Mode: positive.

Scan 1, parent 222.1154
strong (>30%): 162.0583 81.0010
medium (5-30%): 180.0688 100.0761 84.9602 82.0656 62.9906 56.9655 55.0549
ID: Tentative composition C9H20NO3S+. Confidence 0.51. RT 333 s.
Assigned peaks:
- 180.0688 C6H14NO3S+ loss of C3H6
- 162.0583 C6H12NO2S+ loss of C3H8O
- 100.0761 C5H10NO+
- 82.0656 C5H8N+
- 81.0010 CH5O2S+
- 62.9906 CH3OS+
- 55.0549 C4H7+

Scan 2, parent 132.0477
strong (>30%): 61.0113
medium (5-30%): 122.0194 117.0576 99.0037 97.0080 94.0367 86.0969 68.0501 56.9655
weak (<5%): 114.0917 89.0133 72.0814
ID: Tentative composition C5H10NOS+. Confidence 0.54. RT 331 s.
Possible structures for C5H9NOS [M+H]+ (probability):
- 3-cyanopropyl-methyl-oxidosulfanium, C[S+]([O-])CCCC#N: 0.40
- something else: 0.60
Assigned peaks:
- 72.0814 C4H10N+ loss of COS
- 68.0501 C4H6N+ loss of CH4OS
- 61.0113 C2H5S+ loss of C3H5NO

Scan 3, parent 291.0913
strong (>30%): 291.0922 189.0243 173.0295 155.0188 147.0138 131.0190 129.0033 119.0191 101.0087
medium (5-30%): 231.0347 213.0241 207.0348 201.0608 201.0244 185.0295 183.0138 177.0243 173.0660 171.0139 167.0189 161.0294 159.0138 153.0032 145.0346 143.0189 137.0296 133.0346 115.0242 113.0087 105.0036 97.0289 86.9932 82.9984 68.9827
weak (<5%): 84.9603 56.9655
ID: Precursor loses C6H10O4 to 145.0346. Small ions: 97.0289 C5H5O2+. RT 331 s.

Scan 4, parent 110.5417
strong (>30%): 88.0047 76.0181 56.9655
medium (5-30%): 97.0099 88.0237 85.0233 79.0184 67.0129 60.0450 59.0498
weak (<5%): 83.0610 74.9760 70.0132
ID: Unassigned. RT 326 s.

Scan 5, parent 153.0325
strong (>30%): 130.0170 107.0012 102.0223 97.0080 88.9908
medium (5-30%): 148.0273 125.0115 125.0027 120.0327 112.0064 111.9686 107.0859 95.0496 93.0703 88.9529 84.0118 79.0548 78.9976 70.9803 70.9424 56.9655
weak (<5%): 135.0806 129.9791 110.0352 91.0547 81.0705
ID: Precursor loses C2H4 to 125.0027. Small ions: 79.0548 C6H7+. RT 328 s.

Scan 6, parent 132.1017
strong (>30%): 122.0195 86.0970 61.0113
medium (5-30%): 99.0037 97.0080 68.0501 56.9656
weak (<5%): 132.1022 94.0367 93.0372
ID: Likely formula C6H13NO2 ([M+H]+, ion C6H14NO2+). Much of the strong signal is not assigned to this ion. RT 325 s.

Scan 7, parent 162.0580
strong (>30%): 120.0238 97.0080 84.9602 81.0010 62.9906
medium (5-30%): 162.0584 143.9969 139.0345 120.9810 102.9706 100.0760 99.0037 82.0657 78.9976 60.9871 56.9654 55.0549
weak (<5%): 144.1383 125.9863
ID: Likely formula C6H11NO2S ([M+H]+, ion C6H12NO2S+). Class: Sulfonyls. Confidence 0.93. RT 331 s.
Assigned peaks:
- 162.0584 precursor
- 100.0760 C5H10NO+ loss of CH2OS
- 82.0657 C5H8N+ loss of CH4O2S
- 81.0010 CH5O2S+ loss of C5H7N
- 62.9906 CH3OS+ loss of C5H9NO
- 55.0549 C4H7+

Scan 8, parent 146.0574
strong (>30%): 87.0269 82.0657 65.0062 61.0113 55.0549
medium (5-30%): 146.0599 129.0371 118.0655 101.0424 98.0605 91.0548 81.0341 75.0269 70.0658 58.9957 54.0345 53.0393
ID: Small ions: 98.0605 C5H8NO+, 91.0548 C7H7+, 82.0657 C5H8N+, 81.0341 C5H5O+, 70.0658 C4H8N+, 55.0549 C4H7+, 54.0345 C3H4N+, 53.0393 C4H5+. RT 325 s.

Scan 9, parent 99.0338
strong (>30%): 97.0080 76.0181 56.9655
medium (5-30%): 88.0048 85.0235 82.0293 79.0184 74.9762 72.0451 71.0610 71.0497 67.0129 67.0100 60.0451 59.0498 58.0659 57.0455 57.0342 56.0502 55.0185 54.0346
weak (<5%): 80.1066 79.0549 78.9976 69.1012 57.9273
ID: Small ions: 82.0293 C4H4NO+, 57.0342 C3H5O+, 55.0185 C3H3O+, 54.0346 C3H4N+. RT 327 s.

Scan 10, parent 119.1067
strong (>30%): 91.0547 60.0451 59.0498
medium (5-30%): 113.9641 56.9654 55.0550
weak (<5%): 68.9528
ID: Tentative composition C6H15O2+. Much of the strong signal is not assigned to this ion. RT 325 s.

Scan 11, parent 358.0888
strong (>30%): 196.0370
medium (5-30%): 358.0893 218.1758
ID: Tentative formulas, best first: C16H17NNaO7+ (score 0.29, explains 47%). Precursor loses C6H10O5 to 196.0370. RT 332 s.

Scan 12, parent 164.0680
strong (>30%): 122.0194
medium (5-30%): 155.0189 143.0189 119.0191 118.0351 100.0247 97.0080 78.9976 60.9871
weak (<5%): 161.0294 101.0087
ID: Likely magnesium adduct ion: MgC8H12O2+. A better scan would help confirm this. Confidence 0.70. RT 329 s.

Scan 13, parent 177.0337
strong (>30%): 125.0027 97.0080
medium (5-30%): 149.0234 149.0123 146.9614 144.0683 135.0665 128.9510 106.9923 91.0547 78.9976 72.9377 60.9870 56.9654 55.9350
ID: Likely calcium adduct ion: CaC7H9N2O+. Confidence 0.56. RT 327 s.

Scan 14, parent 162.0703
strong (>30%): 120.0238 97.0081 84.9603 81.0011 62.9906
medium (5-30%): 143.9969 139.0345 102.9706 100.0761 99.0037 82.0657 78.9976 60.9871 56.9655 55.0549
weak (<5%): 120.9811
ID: Precursor loses C3H6 to 120.0238. Small ions: 100.0761 C5H10NO+, 82.0657 C5H8N+, 55.0549 C4H7+. RT 329 s.

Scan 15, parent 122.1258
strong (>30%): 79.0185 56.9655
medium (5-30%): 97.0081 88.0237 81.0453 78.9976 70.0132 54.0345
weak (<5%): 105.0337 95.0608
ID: Unassigned. RT 324 s.

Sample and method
Source: Arabidopsis thaliana
Mass spectrometer: Q Exactive
Material: leaves
Extract: methanol-water (1:1)
Method: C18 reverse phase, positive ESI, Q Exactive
Treatment: wounding
Setting: ambient light
Genotype: sulfotransferase 2a mutant
Time: 1 h after wounding
Study: Athaliana WT mutant 0-6h positive mode
Repository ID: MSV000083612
